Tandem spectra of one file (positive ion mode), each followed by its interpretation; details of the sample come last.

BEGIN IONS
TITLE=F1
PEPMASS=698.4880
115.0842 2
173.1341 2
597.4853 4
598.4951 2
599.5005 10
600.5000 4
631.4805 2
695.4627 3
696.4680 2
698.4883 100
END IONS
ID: Tentative composition C39H70O8P+. What was isolated is the M+1 isotope of that ion. tR 449 s.

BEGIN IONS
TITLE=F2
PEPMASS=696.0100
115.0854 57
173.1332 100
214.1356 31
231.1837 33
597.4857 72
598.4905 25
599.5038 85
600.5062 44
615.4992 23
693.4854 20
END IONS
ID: Fragments with one fitting formula: 173.1332 C13H17+. tR 456 s.

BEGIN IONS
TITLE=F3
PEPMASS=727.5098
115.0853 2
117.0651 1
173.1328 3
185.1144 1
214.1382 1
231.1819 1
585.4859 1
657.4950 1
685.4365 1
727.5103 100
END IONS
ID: Fragments with one fitting formula: 173.1328 C13H17+, 117.0651 C4H9N2O2+. tR 465 s.

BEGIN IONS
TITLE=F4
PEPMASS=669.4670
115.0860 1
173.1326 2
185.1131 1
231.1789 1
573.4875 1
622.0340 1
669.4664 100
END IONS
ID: Fragments with one fitting formula: 173.1326 C13H17+, 115.0860 C5H11N2O+. tR 444 s.

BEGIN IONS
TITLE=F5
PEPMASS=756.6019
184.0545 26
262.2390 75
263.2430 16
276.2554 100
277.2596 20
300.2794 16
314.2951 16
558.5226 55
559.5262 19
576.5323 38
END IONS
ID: Tentative composition C43H82NO9+. This scan alone may not settle the call. tR 454 s.
Fragment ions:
- 262.2390 C14H32NO3+
- 314.2951 C23H38+•
- 558.5226 C37H68NO2+
- 576.5323 C37H70NO3+

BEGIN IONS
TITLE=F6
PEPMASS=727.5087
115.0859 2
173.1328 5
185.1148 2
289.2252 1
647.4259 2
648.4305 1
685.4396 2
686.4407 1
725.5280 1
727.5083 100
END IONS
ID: Fragments with one fitting formula: 173.1328 C13H17+, 115.0859 C5H11N2O+. tR 460 s.

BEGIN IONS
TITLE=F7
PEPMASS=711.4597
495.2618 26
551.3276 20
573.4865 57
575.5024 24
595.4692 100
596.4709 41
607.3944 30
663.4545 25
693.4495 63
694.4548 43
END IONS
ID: Precursor loses H2O to 693.4495, CH4S to 663.4545. tR 449 s.

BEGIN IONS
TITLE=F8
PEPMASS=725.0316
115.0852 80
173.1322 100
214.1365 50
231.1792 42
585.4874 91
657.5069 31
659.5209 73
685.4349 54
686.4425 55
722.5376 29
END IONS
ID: Fragments with one fitting formula: 173.1322 C13H17+. tR 467 s.

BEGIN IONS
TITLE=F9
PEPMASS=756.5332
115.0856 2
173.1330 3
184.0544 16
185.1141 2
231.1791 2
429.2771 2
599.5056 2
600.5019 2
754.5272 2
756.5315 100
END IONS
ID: Fragments with one fitting formula: 173.1330 C13H17+. tR 470 s.

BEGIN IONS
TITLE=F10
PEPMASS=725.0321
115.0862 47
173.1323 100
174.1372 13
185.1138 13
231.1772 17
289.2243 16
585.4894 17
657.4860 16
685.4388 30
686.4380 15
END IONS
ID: Fragments with one fitting formula: 173.1323 C13H17+, 115.0862 C5H11N2O+. tR 463 s.

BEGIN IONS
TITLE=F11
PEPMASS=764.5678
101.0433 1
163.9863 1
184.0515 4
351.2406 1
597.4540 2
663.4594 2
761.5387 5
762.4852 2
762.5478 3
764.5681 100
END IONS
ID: Tentative composition C42H79NNaO9+. This ion alone may not settle the call. tR 445 s.

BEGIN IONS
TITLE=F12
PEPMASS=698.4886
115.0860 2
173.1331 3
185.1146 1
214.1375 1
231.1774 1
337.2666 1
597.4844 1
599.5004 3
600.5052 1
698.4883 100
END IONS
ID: Fragments with one fitting formula: 173.1331 C13H17+, 115.0860 C5H11N2O+. tR 452 s.

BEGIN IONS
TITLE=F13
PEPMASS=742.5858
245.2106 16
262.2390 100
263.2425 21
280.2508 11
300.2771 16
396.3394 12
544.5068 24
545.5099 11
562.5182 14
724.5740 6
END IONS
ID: Tentatively the lipid HexCer 36:2;O3 (C42H79NO9, [M+H]+). tR 442 s.
Fragment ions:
- 245.2106 C14H29O3+
- 262.2390 C14H32NO3+
- 396.3394 C28H44O+•
- 544.5068 C36H66NO2+
- 562.5182 C36H68NO3+
- 724.5740 C42H78NO8+ (H2O lost)

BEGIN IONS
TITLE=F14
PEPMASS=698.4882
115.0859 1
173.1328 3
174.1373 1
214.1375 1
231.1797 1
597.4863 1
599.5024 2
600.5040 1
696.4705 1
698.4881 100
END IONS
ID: Fragments with one fitting formula: 173.1328 C13H17+, 115.0859 C5H11N2O+. tR 453 s.

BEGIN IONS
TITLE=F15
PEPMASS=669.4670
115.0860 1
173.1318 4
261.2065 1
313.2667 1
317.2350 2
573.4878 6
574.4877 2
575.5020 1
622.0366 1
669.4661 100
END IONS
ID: Fragments with one fitting formula: 173.1318 C13H17+, 115.0860 C5H11N2O+. tR 447 s.

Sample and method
Species: Ramaria sandaracina var. sandaracina
Acquired on: impact HD
Material: mushroom fruiting body tissue
Extract: methanol
Setting: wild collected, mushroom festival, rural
Project: Mount Pisgah Mushrooms 2019 Samples
